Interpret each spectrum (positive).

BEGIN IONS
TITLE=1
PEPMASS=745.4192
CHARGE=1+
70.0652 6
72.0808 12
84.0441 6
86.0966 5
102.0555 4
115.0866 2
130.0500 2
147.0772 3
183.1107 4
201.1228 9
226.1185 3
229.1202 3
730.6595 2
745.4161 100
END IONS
No annotation. Elutes at 9.4 min.

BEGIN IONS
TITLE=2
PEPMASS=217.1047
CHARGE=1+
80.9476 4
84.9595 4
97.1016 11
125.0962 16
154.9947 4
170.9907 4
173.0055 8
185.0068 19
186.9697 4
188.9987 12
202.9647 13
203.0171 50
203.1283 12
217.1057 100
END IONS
Unknown. Elutes at 9.4 min.

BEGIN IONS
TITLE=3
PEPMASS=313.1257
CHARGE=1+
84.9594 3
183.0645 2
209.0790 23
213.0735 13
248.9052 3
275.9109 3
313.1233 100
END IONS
Unknown. Elutes at 9.4 min.

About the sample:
Source: Mus musculus
Acquired on: Q Exactive HF
Material: pancreatic islets
Study: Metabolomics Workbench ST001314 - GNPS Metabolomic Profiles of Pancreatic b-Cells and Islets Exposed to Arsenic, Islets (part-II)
